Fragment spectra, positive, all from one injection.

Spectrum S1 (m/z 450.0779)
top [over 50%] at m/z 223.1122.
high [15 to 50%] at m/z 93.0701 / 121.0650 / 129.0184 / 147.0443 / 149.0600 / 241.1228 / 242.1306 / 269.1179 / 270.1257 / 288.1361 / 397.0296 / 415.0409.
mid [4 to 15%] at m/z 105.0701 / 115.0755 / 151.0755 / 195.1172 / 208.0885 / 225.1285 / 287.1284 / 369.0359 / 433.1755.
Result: Losses from the precursor: H2O + NH3 to 415.0409. Low-mass fragments fit 129.0184 C5H5O4+, 121.0650 C8H9O+, 115.0755 C6H11O2+, 105.0701 C8H9+, 93.0701 C7H9+. Formula candidates: C21H21ClNO6S+ (100% of fragment height). tR 464 s.

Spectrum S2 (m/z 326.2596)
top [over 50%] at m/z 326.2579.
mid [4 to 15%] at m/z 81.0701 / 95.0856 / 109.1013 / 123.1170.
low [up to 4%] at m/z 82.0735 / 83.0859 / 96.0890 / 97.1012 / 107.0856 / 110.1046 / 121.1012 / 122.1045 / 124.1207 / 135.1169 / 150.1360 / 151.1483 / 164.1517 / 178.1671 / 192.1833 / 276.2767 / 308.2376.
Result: Low-mass fragments fit 151.1483 C11H19+, 135.1169 C10H15+, 123.1170 C9H15+, 121.1012 C9H13+, 109.1013 C8H13+, 107.0856 C8H11+, 97.1012 C7H13+, 95.0856 C7H11+, 83.0859 C6H11+, 81.0701 C6H9+. Formula candidates: C21H32N3+ (54% of fragment height). tR 673 s.

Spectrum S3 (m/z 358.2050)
top [over 50%] at m/z 199.0426 [C9H11O3S+] / 323.1676 [C18H27O3S+ loss of H2O + NH3] / 341.1788 [C18H29O4S+ loss of NH3].
high [15 to 50%] at m/z 83.0858 [C6H11+] / 135.0807 [C9H11O+] / 161.0964 [C11H13O+] / 185.0269 [C8H9O3S+] / 239.0740.
mid [4 to 15%] at m/z 95.0857 [C7H11+] / 107.0492 [C7H7O+] / 109.1014 [C8H13+] / 121.0649 [C8H9O+] / 158.1092 / 163.0757 [C10H11O2+] / 175.1125 [C12H15O+] / 213.0586 [C10H13O3S+] / 225.0585 / 253.0894 / 265.1260 [C15H21O2S+ loss of C3H11NO2] / 291.1589 / 340.1918 / 358.2056 [C18H32NO4S+ (precursor)].
Result: Ion C18H32NO4S+, likely [M+NH4]+ of C18H28O4S; structure open. tR 520 s.

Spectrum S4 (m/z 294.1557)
top [over 50%] at m/z 85.0285 [C4H5O2+] / 99.0442 [C5H7O2+] / 234.1495 / 250.1646 [C11H24NO5+ loss of CO2] / 262.1283 [C11H20NO6+ loss of CH4O] / 276.1236 / 276.1609.
high [15 to 50%] at m/z 83.0494 [C5H7O+] / 84.0810 [C5H10N+] / 98.0601 [C5H8NO+] / 100.0759 [C5H10NO+] / 111.0446 [C6H7O2+] / 138.0549 [C7H8NO2+] / 162.1128 [C7H16NO3+] / 230.1546 / 234.1120 / 244.1176 [C11H18NO5+ loss of CH6O2] / 248.1265 / 248.1658 / 276.1413 / 277.1191 / 277.2361.
Result: Ion C12H24NO7+, likely [M+H]+ of C12H23NO7; structure open. Class: Organooxygen compounds. This scan alone may not settle the call. tR 40 s.

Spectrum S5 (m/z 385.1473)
top [over 50%] at m/z 385.1478 [C16H26NaO9+ (precursor)].
high [15 to 50%] at m/z 297.1314 [C13H22NaO6+ loss of C3H4O3] / 325.1259 [C14H22NaO7+ loss of C2H4O2].
mid [4 to 15%] at m/z 95.0492 [C6H7O+] / 95.0858 [C7H11+] / 107.0857 [C8H11+] / 109.0648 [C7H9O+] / 109.1014 [C8H13+] / 119.0856 [C9H11+] / 133.1018 [C10H13+] / 135.0806 [C9H11O+] / 173.0962 [C12H13O+] / 189.0911 [C12H13O2+] / 229.1225 [C15H17O2+] / 289.1432 / 306.8606 / 322.1724 / 332.1573 / 343.1364 [C14H24NaO8+ loss of C2H2O] / 350.1667 / 350.2052 / 368.1779.
Result: Ion formula probably C16H26NaO9+. tR 436 s.

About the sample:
Source given for the study: environmental samples
Mass spectrometer: Q Exactive
Study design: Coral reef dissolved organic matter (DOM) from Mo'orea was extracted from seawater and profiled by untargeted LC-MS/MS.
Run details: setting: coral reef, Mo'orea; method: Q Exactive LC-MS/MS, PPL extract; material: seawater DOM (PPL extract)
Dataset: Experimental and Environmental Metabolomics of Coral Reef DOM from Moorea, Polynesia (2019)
